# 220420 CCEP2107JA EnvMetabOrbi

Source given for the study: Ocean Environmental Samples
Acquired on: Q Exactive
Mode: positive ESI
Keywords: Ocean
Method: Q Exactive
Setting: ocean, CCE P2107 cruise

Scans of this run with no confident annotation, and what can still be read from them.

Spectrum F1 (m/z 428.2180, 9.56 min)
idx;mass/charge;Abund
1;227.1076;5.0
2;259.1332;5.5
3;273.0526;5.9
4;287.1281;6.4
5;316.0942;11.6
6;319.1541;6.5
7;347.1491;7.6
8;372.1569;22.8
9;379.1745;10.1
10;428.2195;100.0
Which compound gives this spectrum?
Likely metal adduct ion. Confidence 0.62.

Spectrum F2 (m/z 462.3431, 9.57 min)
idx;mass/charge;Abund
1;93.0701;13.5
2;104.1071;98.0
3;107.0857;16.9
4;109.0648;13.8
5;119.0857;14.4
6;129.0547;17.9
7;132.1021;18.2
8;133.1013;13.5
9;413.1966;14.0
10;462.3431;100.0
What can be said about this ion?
Ion formula probably C24H48NO7+. Confidence 0.54.
Peak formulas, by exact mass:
  93.0701: C7H9+
  104.1071: C5H14NO+
  107.0857: C8H11+
  109.0648: C7H9O+
  119.0857: C9H11+
  129.0547: C6H9O3+
  132.1021: C6H14NO2+
  133.1013: C10H13+
  462.3431: C24H48NO7+ precursor

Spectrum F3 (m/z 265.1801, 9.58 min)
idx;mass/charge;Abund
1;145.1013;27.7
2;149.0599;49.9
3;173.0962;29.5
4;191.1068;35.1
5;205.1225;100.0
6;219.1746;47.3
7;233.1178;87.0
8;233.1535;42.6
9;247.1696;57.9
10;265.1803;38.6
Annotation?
C16H25O3+; most likely C16H24O3 as [M+H]+. No structure assigned. Confidence 0.83.
Peak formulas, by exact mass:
  145.1013: C11H13+
  149.0599: C9H9O2+
  191.1068: C12H15O2+ (C4H10O lost)
  205.1225: C13H17O2+ (C3H8O lost)
  219.1746: C15H23O+ (CH2O2 lost)
  233.1535: C15H21O2+ (CH4O lost)
  247.1696: C16H23O2+ (H2O lost)
  265.1803: C16H25O3+ precursor

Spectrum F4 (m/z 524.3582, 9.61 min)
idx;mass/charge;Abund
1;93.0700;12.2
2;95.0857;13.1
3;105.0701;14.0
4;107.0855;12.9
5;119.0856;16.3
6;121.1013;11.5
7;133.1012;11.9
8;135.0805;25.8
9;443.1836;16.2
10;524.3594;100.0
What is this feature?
Ion formula probably C29H50NO7+. This scan alone may not settle the call. Confidence 0.87.
Peak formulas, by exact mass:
  93.0700: C7H9+
  95.0857: C7H11+
  105.0701: C8H9+
  107.0855: C8H11+
  119.0856: C9H11+
  121.1013: C9H13+
  133.1012: C10H13+
  135.0805: C9H11O+
  524.3594: C29H50NO7+ precursor

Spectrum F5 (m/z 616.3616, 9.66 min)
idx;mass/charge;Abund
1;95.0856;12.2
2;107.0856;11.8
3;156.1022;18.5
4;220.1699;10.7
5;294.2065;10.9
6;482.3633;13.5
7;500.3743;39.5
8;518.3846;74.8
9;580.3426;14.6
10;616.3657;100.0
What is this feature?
Precursor loses H3PO4 to 518.3846. Fragments with one fitting formula: 156.1022 C8H14NO2+, 107.0856 C8H11+, 95.0856 C7H11+.

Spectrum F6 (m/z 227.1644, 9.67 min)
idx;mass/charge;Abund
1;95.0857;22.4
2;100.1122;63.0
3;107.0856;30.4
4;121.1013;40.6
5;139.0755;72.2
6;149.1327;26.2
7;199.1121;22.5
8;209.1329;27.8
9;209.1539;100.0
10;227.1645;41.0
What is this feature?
C13H23O3+; most likely C13H22O3 as [M+H]+. No structure assigned. Confidence 0.88.
Peak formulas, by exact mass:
  95.0857: C7H11+
  107.0856: C8H11+
  121.1013: C9H13+
  139.0755: C8H11O2+ (C5H12O lost)
  149.1327: C11H17+ (C2H6O3 lost)
  209.1539: C13H21O2+ (H2O lost)
  227.1645: C13H23O3+ precursor

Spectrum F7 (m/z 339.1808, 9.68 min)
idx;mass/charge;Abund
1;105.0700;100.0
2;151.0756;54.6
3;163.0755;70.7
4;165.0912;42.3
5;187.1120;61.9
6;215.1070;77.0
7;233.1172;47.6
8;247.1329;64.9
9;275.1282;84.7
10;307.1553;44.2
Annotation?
C18H27O6+; most likely C18H26O6 as [M+H]+. No structure assigned. Confidence 0.87.
Peak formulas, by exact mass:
  105.0700: C8H9+
  151.0756: C9H11O2+
  163.0755: C10H11O2+
  165.0912: C10H13O2+
  187.1120: C13H15O+
  233.1172: C14H17O3+
  247.1329: C15H19O3+ (C3H8O3 lost)
  275.1282: C16H19O4+ (C2H8O2 lost)
  307.1553: C17H23O5+ (CH4O lost)

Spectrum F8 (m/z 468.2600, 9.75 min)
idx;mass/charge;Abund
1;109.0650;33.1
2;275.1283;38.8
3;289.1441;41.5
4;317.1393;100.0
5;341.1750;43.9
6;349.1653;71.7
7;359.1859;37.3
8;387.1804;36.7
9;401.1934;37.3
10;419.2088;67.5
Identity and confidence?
Composition C24H38NO8+; not identified further. Confidence 1.00.
Peak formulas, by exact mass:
  109.0650: C7H9O+
  275.1283: C16H19O4+
  289.1441: C17H21O4+
  341.1750: C21H25O4+
  349.1653: C19H25O6+
  359.1859: C21H27O5+
  387.1804: C22H27O6+ (C2H11NO2 lost)

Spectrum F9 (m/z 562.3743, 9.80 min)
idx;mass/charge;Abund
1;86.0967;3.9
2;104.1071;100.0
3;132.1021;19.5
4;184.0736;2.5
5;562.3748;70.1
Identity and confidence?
[M+H]+ of C32H51NO7; a weak lead is LDGCC 22:6, CCC=CCC=CCC=CCC=CCC=CCC=CCCC(=O)OCC(O)COC(OCC[N+](C)(C)C)C(=O)[O-] or something close to it. Confidence 0.67.
Ranked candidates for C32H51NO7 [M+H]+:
  LDGCC 22:6, CCC=CCC=CCC=CCC=CCC=CCC=CCCC(=O)OCC(O)COC(OCC[N+](C)(C)C)C(=O)[O-]: 0.67
  CCC=CCC=CCC=CCC=CCC=CCC=CCCC(=O)OC(CO)COC(OCC[N+](C)(C)C)C(=O)[O-] (in silico): 0.03
  other: 0.30
Peak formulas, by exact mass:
  104.1071: C5H14NO+
  132.1021: C6H14NO2+
  562.3748: C32H52NO7+ precursor

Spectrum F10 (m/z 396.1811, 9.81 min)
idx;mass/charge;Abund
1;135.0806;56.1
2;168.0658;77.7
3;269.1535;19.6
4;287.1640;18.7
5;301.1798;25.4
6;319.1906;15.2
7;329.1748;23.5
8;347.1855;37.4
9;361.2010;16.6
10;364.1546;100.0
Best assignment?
Precursor loses CH4O to 364.1546. Ranked ion formulas (unconfirmed): C23H26NO5+ 0.73. Top candidate: [M+H]+ of C23H25NO5. Assuming C23H26NO5+: assigned ions: 364.1546 C22H22NO4+, 329.1748 C20H25O4+, 287.1640 C18H23O3+, 269.1535 C18H21O2+, 168.0658 C8H10NO3+, 135.0806 C9H11O+.

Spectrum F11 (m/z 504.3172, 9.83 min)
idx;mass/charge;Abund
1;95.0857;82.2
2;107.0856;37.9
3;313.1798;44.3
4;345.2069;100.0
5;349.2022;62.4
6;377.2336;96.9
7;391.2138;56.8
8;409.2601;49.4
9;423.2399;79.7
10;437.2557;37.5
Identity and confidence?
Ion formula probably C25H46NO9+. Confidence 0.85.
Peak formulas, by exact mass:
  95.0857: C7H11+
  107.0856: C8H11+
  377.2336: C22H33O5+
  409.2601: C23H37O6+ (C2H9NO3 lost)

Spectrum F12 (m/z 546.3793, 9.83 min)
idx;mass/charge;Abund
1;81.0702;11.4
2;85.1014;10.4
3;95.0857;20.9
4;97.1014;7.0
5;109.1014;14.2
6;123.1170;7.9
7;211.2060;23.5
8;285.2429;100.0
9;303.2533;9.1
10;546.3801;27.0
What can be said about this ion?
Ion formula probably C32H52NO6+. This scan alone may not settle the call. Confidence 0.80.
Peak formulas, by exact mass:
  81.0702: C6H9+
  85.1014: C6H13+
  95.0857: C7H11+
  97.1014: C7H13+
  109.1014: C8H13+
  123.1170: C9H15+
  211.2060: C14H27O+
  285.2429: C17H33O3+
  303.2533: C17H35O4+
  546.3801: C32H52NO6+ precursor

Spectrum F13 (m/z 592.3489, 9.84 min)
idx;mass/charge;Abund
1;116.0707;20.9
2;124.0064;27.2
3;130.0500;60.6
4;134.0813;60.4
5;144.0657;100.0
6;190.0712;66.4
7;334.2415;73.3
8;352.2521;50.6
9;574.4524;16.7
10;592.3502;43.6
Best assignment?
Ion formula probably C32H50NO9+. This scan alone may not settle the call. Confidence 0.74.
Peak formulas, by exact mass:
  116.0707: C5H10NO2+
  130.0500: C5H8NO3+
  134.0813: C5H12NO3+
  144.0657: C6H10NO3+
  190.0712: C7H12NO5+
  592.3502: C32H50NO9+ precursor

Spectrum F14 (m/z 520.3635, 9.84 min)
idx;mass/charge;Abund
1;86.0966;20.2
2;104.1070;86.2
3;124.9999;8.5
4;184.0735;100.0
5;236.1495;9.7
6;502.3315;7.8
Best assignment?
Ranked ion formulas (unconfirmed): C30H50NO6+ 0.88. Assuming C30H50NO6+: main product ions: 236.1495 C10H22NO5+, 104.1070 C5H14NO+, 86.0966 C5H12N+.

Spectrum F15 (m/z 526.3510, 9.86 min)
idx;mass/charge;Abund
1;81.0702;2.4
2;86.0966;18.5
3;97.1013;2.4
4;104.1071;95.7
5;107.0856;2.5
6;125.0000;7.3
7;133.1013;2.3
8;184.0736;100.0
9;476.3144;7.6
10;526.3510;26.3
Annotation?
A weak lead: LPC 17:0;O, C25H52NO8P, [M+H]+. Confidence 0.86.
Peak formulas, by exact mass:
  86.0966: C5H12N+
  104.1071: C5H14NO+
  125.0000: C2H6O4P+
  184.0736: C5H15NO4P+
  476.3144: C24H47NO6P+ (CH6O2 lost)
  526.3510: C25H53NO8P+ precursor

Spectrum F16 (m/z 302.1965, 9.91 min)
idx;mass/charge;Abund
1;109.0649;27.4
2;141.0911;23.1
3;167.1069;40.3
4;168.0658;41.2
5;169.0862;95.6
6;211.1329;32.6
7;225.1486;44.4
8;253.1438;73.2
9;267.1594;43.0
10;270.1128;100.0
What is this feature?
C15H28NO5+; most likely C15H24O5 as [M+NH4]+. No structure assigned. Confidence 0.95.
Peak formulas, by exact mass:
  109.0649: C7H9O+
  141.0911: C8H13O2+
  167.1069: C10H15O2+
  169.0862: C9H13O3+
  211.1329: C12H19O3+ (C3H9NO2 lost)
  225.1486: C13H21O3+ (C2H7NO2 lost)
  253.1438: C14H21O4+ (CH7NO lost)
  267.1594: C15H23O4+ (H2O + NH3 lost)

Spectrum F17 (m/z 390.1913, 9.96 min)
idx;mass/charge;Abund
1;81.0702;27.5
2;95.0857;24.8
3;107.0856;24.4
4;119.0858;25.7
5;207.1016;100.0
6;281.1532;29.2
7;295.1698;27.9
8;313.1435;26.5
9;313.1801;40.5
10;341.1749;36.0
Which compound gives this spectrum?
Ion formula probably C21H28NO6+. Confidence 0.78.
Peak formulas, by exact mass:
  81.0702: C6H9+
  95.0857: C7H11+
  107.0856: C8H11+
  119.0858: C9H11+
  207.1016: C12H15O3+
  281.1532: C19H21O2+
  295.1698: C20H23O2+ (CH5NO4 lost)
  313.1435: C19H21O4+ (C2H7NO2 lost)
  313.1801: C20H25O3+ (CH3NO3 lost)

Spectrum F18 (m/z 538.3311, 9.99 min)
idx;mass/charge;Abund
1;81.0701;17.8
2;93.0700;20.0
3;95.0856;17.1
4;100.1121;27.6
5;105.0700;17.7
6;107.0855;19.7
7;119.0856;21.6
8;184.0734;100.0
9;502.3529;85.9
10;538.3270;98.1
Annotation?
Fragments with one fitting formula: 119.0856 C9H11+, 107.0855 C8H11+, 105.0700 C8H9+, 100.1121 C6H14N+, 95.0856 C7H11+, 93.0700 C7H9+, 81.0701 C6H9+.

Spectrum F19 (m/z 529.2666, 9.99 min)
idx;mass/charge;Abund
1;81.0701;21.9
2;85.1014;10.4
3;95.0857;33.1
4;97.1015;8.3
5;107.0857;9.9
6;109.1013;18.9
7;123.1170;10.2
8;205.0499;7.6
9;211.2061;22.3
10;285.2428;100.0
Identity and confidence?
Probably SQMG 14:0, C23H44O11S, as [M+H]+. Confidence 0.78.
Peak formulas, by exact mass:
  81.0701: C6H9+
  85.1014: C6H13+
  95.0857: C7H11+
  97.1015: C7H13+
  107.0857: C8H11+
  109.1013: C8H13+
  123.1170: C9H15+
  205.0499: C11H9O4+
  211.2061: C14H27O+
  285.2428: C17H33O3+

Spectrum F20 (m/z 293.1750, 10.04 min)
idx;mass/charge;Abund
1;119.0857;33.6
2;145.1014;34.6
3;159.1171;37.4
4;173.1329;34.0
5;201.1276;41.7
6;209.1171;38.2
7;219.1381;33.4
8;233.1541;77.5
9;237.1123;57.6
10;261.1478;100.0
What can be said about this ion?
Composition C17H25O4+; not identified further. Confidence 1.00.
Peak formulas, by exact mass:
  119.0857: C9H11+
  145.1014: C11H13+
  159.1171: C12H15+
  173.1329: C13H17+
  201.1276: C14H17O+ (C3H8O3 lost)
  209.1171: C12H17O3+ (C5H8O lost)
  219.1381: C14H19O2+ (C3H6O2 lost)
  233.1541: C15H21O2+ (C2H4O2 lost)
  237.1123: C13H17O4+ (C4H8 lost)

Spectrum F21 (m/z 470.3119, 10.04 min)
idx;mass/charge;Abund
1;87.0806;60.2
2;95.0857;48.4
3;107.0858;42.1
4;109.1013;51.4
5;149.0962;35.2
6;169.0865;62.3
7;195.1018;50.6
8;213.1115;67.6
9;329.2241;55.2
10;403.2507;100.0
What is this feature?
C25H44NO7+; most likely C25H40O7 as [M+NH4]+. No structure assigned. Confidence 0.89.
Peak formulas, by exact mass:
  87.0806: C5H11O+
  95.0857: C7H11+
  107.0858: C8H11+
  109.1013: C8H13+
  149.0962: C10H13O+
  169.0865: C9H13O3+
  195.1018: C11H15O3+
  213.1115: C11H17O4+

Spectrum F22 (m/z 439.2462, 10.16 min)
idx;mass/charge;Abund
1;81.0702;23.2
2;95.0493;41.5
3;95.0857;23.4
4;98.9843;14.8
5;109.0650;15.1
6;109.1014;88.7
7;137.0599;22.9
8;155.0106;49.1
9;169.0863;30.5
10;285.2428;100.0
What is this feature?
A weak lead: LPG 14:0, C20H41O9P, [M+H-H2O]+. Confidence 0.67.
Peak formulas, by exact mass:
  81.0702: C6H9+
  95.0493: C6H7O+
  95.0857: C7H11+
  98.9843: H4O4P+
  109.0650: C7H9O+
  109.1014: C8H13+
  137.0599: C8H9O2+
  155.0106: C3H8O5P+
  169.0863: C9H13O3+
  285.2428: C17H33O3+

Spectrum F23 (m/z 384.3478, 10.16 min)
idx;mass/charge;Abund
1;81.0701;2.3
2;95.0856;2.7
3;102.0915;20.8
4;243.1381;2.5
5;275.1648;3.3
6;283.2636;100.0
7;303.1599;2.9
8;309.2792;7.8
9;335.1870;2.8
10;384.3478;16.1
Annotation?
Ion formula probably C23H46NO3+. Confidence 0.85.
Ranked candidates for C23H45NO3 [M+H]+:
  2-[2-hydroxyethyl(methyl)amino]ethyl (Z)-octadec-9-enoate, CCCCCCCCC=CCCCCCCCC(=O)OCCN(C)CCO: 0.10
  Serinolamide A, CCCCCCCCCCCCCC=CCCC(=O)N(C)C(CO)COC: 0.03
  other: 0.87
Peak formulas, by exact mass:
  102.0915: C5H12NO+
  283.2636: C18H35O2+
  309.2792: C20H37O2+ (C3H9NO lost)
  384.3478: C23H46NO3+ precursor

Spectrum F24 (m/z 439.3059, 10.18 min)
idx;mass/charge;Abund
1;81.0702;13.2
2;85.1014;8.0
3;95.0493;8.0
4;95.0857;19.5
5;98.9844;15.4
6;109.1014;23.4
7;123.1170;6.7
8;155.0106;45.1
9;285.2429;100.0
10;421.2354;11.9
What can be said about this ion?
C25H43O6+; most likely C25H42O6 as [M+H]+. No structure assigned. This scan alone may not settle the call. Confidence 0.87.
Peak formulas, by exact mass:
  81.0702: C6H9+
  85.1014: C6H13+
  95.0493: C6H7O+
  95.0857: C7H11+
  109.1014: C8H13+
  123.1170: C9H15+
  285.2429: C17H33O3+

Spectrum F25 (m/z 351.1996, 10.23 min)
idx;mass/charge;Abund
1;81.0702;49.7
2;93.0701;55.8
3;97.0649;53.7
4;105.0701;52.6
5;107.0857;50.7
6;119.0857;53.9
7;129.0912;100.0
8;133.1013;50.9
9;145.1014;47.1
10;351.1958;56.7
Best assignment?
Ranked ion formulas (unconfirmed): C20H31O3S+ 0.69. Assuming C20H31O3S+: fragments: 145.1014 C11H13+, 133.1013 C10H13+, 129.0912 C7H13O2+, 119.0857 C9H11+, 107.0857 C8H11+, 105.0701 C8H9+, 97.0649 C6H9O+, 93.0701 C7H9+, 81.0702 C6H9+.

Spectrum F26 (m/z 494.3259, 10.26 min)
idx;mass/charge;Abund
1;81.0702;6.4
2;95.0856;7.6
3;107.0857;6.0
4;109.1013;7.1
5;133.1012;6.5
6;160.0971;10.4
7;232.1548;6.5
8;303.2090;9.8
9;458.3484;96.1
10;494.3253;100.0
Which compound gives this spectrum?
Precursor loses HCl to 458.3484. Fragments with one fitting formula: 160.0971 C7H14NO3+, 133.1012 C10H13+, 109.1013 C8H13+, 107.0857 C8H11+, 95.0856 C7H11+, 81.0702 C6H9+.

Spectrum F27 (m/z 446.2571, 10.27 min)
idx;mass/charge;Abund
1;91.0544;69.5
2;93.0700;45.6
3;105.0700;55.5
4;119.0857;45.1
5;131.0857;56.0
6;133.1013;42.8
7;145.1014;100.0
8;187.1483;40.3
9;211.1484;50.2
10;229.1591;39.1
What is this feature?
Fragments with one fitting formula: 145.1014 C11H13+, 133.1013 C10H13+, 131.0857 C10H11+, 119.0857 C9H11+, 105.0700 C8H9+, 93.0700 C7H9+, 91.0544 C7H7+. Ranked ion formulas (unconfirmed): C22H40NO6S+ 0.48; C25H37ClN3O2+ 0.09.

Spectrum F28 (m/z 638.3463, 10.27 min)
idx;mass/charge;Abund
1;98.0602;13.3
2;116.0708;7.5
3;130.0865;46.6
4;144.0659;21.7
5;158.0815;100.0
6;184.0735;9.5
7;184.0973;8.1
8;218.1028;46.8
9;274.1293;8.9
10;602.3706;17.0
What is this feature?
Precursor loses HCl to 602.3706. Fragments with one fitting formula: 158.0815 C7H12NO3+, 144.0659 C6H10NO3+, 130.0865 C6H12NO2+, 116.0708 C5H10NO2+, 98.0602 C5H8NO+. Ranked ion formulas (unconfirmed): C33H53NO9P+ 0.49.

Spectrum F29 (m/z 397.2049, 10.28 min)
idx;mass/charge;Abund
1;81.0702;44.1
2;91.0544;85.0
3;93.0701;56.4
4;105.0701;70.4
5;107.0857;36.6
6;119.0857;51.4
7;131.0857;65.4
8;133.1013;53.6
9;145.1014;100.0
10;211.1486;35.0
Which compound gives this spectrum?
Ion formula probably C21H33O5S+. Confidence 0.85.
Peak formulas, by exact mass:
  81.0702: C6H9+
  91.0544: C7H7+
  93.0701: C7H9+
  105.0701: C8H9+
  107.0857: C8H11+
  119.0857: C9H11+
  131.0857: C10H11+
  133.1013: C10H13+
  145.1014: C11H13+
  211.1486: C16H19+

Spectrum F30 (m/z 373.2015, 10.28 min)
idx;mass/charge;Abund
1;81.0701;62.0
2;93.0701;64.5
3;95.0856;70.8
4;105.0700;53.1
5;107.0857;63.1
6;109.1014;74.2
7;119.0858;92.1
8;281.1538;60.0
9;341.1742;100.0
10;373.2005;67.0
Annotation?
Composition C22H29O5+; not identified further. This scan alone may not settle the call. Confidence 0.95.
Peak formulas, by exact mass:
  81.0701: C6H9+
  93.0701: C7H9+
  95.0856: C7H11+
  105.0700: C8H9+
  107.0857: C8H11+
  109.1014: C8H13+
  119.0858: C9H11+
  281.1538: C19H21O2+ (C3H8O3 lost)
  341.1742: C21H25O4+ (CH4O lost)
  373.2005: C22H29O5+ precursor

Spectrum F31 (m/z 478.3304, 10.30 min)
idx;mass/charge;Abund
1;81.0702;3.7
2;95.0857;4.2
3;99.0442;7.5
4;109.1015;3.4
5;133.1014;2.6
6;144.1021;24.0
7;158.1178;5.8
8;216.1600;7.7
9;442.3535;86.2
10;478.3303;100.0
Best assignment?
Precursor loses HCl to 442.3535. Fragments with one fitting formula: 158.1178 C8H16NO2+, 144.1021 C7H14NO2+, 99.0442 C5H7O2+.

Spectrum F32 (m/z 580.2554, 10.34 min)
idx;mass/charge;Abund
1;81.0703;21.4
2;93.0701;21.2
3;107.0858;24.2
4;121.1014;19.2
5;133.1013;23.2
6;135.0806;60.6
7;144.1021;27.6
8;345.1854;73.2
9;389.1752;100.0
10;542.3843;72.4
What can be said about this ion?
Fragments with one fitting formula: 144.1021 C7H14NO2+, 135.0806 C9H11O+, 133.1013 C10H13+, 121.1014 C9H13+, 107.0858 C8H11+, 93.0701 C7H9+, 81.0703 C6H9+.

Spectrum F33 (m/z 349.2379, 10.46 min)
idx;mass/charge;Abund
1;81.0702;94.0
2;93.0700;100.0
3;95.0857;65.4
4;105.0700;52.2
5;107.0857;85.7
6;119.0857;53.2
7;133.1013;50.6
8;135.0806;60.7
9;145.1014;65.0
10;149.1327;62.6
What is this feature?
C21H33O4+; most likely C21H32O4 as [M+H]+. No structure assigned. Confidence 0.80.
Peak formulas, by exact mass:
  81.0702: C6H9+
  93.0700: C7H9+
  95.0857: C7H11+
  105.0700: C8H9+
  107.0857: C8H11+
  119.0857: C9H11+
  133.1013: C10H13+
  135.0806: C9H11O+
  145.1014: C11H13+
  149.1327: C11H17+

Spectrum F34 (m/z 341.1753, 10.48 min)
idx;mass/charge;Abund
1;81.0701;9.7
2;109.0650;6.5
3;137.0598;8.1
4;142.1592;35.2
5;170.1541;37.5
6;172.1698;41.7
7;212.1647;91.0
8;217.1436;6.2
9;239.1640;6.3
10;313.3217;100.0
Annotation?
Fragments with one fitting formula: 172.1698 C10H22NO+, 170.1541 C10H20NO+, 142.1592 C9H20N+, 137.0598 C8H9O2+, 109.0650 C7H9O+, 81.0701 C6H9+.
